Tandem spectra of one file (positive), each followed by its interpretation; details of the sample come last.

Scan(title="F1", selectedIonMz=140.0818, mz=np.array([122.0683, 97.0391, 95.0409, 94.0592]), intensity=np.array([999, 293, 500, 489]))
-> Ion C6H10N3O+, likely [M+H]+ of C6H9N3O; structure open. Eluted at 2.0 min.

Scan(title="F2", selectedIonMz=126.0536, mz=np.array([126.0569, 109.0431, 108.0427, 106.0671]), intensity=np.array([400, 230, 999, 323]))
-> Best ion formula, uncertain: C6H8NO2+. This scan alone may not settle the call. Eluted at 2.0 min.
Peaks:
- 108.0427 C6H6NO+

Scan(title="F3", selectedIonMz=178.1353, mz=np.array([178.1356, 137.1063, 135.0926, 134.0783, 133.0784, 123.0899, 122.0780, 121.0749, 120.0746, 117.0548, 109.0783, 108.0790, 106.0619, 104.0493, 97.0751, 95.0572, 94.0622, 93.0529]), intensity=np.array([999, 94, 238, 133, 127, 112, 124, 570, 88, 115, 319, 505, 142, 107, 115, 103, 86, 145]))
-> No formula scored well. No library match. Eluted at 2.0 min.

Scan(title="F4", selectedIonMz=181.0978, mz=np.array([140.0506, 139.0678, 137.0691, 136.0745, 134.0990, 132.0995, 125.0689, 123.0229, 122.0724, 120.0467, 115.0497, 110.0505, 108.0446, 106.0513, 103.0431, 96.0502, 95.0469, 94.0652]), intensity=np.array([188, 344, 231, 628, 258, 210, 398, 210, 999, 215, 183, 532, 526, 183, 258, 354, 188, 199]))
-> Best ion formula, uncertain: C9H13N2O2+. Eluted at 2.2 min.
Peaks:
- 137.0691 C7H9N2O+
- 136.0745 C8H10NO+
- 125.0689 C6H9N2O+
- 115.0497 C4H7N2O2+
- 108.0446 C6H6NO+
- 95.0469 C6H7O+
- 94.0652 C6H8N+

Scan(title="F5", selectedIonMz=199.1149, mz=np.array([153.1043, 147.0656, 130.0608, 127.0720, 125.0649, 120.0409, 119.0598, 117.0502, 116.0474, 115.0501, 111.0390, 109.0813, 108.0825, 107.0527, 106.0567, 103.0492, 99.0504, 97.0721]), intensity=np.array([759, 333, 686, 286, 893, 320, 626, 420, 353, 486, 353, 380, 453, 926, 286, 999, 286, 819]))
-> No formula scored well. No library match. Eluted at 2.2 min.

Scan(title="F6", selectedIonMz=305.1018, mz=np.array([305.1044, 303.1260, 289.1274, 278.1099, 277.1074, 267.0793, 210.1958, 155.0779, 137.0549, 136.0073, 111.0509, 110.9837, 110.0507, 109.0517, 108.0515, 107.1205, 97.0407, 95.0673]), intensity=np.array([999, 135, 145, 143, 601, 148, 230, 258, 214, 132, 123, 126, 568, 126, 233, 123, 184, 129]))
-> Neutral losses: CO to 277.1074. Small ions: 97.0407 C4H5N2O+. No formula scored well. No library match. Eluted at 2.2 min.

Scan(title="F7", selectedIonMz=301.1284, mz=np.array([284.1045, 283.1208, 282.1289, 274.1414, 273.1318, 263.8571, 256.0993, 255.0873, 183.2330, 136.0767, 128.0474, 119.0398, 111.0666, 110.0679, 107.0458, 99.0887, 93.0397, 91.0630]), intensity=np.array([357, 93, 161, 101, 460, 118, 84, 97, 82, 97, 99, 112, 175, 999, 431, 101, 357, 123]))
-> Neutral losses: CO to 273.1318. No formula scored well. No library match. Eluted at 2.8 min.

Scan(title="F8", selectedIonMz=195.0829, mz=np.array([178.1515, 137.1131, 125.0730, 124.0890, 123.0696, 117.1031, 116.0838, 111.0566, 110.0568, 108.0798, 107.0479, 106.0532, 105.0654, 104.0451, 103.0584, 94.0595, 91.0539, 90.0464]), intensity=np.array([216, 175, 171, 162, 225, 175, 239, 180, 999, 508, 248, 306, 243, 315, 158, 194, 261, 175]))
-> Small ions: 117.1031 C5H13N2O+. No formula scored well. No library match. Eluted at 2.9 min.

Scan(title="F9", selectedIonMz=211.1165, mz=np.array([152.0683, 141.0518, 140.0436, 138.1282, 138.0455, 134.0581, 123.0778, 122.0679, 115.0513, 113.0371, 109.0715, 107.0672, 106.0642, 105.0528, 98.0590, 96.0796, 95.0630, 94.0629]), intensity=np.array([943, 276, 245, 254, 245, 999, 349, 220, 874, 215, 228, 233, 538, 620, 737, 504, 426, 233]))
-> The ion at 106.0642 would be the monomer if this is a proton-bound dimer. Small ions: 138.1282 C9H16N+, 105.0528 C4H9O3+. No formula scored well. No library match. Eluted at 3.1 min.

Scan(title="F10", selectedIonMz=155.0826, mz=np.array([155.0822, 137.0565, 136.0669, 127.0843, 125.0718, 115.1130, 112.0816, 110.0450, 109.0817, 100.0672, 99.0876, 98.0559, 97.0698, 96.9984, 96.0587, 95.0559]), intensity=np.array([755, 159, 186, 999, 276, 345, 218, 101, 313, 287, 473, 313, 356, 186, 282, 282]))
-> Neutral losses: CH2O to 125.0718. No formula scored well. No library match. Eluted at 3.1 min.

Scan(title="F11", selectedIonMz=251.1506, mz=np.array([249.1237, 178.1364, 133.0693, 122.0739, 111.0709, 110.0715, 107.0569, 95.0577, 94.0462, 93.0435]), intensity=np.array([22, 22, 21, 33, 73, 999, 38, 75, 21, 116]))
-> Ranked ion formulas (unconfirmed): C12H19N4O2+ 0.08. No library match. Eluted at 3.2 min.

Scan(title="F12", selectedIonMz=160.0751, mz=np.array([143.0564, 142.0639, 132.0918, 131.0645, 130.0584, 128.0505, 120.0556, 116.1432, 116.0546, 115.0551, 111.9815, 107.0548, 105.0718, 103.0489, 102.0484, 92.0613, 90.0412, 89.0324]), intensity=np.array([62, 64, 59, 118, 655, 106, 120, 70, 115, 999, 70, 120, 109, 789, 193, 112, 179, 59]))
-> Best ion formula, uncertain: C10H10NO+. This scan alone may not settle the call. Much of the strong signal is not assigned to this ion. Eluted at 3.2 min.

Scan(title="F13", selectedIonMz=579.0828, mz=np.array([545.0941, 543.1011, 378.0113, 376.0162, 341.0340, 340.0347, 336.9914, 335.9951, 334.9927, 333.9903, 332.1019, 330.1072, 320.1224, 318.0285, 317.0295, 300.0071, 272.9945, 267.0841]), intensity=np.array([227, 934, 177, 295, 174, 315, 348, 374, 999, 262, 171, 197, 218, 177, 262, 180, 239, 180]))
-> Neutral losses: H2S to 545.0941, HCl to 543.1011. No formula scored well. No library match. Eluted at 3.4 min.

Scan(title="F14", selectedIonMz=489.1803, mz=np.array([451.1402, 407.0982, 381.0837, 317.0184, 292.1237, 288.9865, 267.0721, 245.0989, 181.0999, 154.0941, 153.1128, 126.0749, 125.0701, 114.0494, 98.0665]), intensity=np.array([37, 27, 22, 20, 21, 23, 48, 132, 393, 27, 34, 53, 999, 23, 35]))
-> Best ion formula, uncertain: C20H33N4O6S2+. Eluted at 3.6 min.
Peaks:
- 125.0701 C6H9N2O+
Ranked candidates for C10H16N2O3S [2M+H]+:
- Cyclo(L-Pro-OMet), C[S+]([O-])CCC1NC(=O)C2CCCN2C1=O 30%
- other 70%

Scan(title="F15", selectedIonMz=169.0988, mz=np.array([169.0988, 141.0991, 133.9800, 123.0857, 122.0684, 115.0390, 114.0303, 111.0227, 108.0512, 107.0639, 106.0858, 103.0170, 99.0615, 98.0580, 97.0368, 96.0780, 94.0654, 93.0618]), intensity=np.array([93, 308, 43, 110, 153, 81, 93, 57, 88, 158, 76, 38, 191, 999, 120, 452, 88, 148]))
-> Small ions: 106.0858 C4H12NO2+, 94.0654 C6H8N+. No formula scored well. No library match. Eluted at 3.6 min.

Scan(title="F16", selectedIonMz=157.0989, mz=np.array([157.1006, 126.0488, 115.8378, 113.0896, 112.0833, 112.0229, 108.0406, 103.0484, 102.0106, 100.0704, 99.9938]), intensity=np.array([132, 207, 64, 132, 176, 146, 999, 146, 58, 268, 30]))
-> Best ion formula, uncertain: C7H13N2O2+. This scan alone may not settle the call. Much of the strong signal is not assigned to this ion. Eluted at 3.7 min.

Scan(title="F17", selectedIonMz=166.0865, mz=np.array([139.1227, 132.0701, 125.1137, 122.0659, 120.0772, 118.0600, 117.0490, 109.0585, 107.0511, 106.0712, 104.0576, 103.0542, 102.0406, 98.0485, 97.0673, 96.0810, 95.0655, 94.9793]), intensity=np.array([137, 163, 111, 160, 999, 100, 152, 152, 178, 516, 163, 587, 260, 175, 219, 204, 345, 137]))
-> Ion C9H12NO2+, likely [M+H]+ of C9H11NO2; structure open. Much of the strong signal is not assigned to this ion. Eluted at 3.8 min.

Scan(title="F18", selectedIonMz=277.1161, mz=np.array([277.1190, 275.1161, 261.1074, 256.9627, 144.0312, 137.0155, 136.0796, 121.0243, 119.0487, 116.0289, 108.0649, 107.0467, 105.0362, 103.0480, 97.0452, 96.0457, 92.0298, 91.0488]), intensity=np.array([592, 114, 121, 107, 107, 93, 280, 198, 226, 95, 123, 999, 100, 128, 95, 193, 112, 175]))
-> Ion formula C14H17N2O4+; adduct and structure open. This scan alone may not settle the call. Much of the strong signal is not assigned to this ion. Eluted at 4.1 min.

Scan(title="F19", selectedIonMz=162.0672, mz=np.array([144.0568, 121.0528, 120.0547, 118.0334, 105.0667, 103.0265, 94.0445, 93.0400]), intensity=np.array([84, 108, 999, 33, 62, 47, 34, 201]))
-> Ion C8H8N3O+, likely [M+H]+ of C8H7N3O; structure open. This scan alone may not settle the call. Eluted at 4.2 min.
Peaks:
- 144.0568 C8H6N3+
- 120.0547 C6H6N3+

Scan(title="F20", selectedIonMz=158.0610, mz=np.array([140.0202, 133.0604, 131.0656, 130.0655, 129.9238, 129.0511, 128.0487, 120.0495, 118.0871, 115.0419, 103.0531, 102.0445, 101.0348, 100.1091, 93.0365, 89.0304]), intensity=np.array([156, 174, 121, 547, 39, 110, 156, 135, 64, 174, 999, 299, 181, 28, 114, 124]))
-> Best ion formula, uncertain: C10H8NO+. Eluted at 4.3 min.
Peaks:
- 130.0655 C9H8N+
- 128.0487 C9H6N+
- 103.0531 C8H7+

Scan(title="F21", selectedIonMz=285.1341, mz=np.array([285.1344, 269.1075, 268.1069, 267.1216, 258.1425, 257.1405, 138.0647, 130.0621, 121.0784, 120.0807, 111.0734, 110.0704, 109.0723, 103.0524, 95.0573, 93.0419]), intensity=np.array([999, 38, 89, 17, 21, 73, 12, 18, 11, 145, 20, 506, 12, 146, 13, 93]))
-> Best ion formula, uncertain: C15H17N4O2+. Eluted at 4.3 min.
Peaks:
- 285.1344 C15H17N4O2+ (precursor)
- 268.1069 C15H14N3O2+
- 257.1405 C14H17N4O+
- 120.0807 C8H10N+
- 110.0704 C5H8N3+
- 103.0524 C8H7+
Ranked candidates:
- Phe-his, NC(Cc1ccccc1)C(=O)NC(Cc1cnc[nH]1)C(=O)O as [M+H-H2O]+ 30%
- CYCLO(-HIS-PHE), O=C1NC(Cc2cnc[nH]2)C(=O)NC1Cc1ccccc1 as [M+H]+ 30%
- other 40%

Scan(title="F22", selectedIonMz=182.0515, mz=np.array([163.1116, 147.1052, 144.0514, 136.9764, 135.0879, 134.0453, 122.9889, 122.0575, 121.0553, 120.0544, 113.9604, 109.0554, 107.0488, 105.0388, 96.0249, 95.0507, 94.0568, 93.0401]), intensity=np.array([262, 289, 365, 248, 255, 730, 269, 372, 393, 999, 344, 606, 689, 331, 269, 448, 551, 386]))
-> Best ion formula, uncertain: C6H8N5S+. This scan alone may not settle the call. Much of the strong signal is not assigned to this ion. Eluted at 4.4 min.

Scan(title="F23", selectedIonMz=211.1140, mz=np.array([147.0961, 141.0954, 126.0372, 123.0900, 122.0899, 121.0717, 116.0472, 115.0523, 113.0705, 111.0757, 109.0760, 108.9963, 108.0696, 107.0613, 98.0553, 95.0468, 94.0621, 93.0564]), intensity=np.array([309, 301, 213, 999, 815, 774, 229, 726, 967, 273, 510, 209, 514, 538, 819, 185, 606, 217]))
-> Neutral losses: CH2O2 + H2O to 147.0961. No formula scored well. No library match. Eluted at 4.4 min.

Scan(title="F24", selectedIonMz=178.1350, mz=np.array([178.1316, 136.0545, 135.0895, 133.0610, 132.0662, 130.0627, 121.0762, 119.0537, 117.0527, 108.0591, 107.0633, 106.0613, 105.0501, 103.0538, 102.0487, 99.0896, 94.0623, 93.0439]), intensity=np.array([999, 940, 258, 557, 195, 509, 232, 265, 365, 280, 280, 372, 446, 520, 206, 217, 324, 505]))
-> No formula scored well. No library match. Eluted at 4.5 min.

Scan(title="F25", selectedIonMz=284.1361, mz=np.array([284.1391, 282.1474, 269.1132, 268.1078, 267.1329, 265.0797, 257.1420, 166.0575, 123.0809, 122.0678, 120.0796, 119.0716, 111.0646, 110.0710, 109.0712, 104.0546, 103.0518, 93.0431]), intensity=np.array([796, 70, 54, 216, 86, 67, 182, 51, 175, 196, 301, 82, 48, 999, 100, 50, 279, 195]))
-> Best ion formula, uncertain: C14H19N3NaO2+. Eluted at 4.6 min.
Peaks:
- 166.0575 C5H9N3NaO2+
- 123.0809 C8H11O+
- 122.0678 C4H9N3Na+
- 110.0710 C5H8N3+
- 109.0712 C4H10N2Na+

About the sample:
Sample origin: Bacteria (unidentified marine isolate)
Mass spectrometer: micrOTOF-Q II
This injection: insecticidal activity class: C; extract: ethyl acetate; medium: A1 liquid medium; method: C18 reverse phase, ESI positive, micrOTOF-Q II; material: bacterial culture extract
Project: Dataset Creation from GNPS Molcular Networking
Tags: Marine, Bacteria
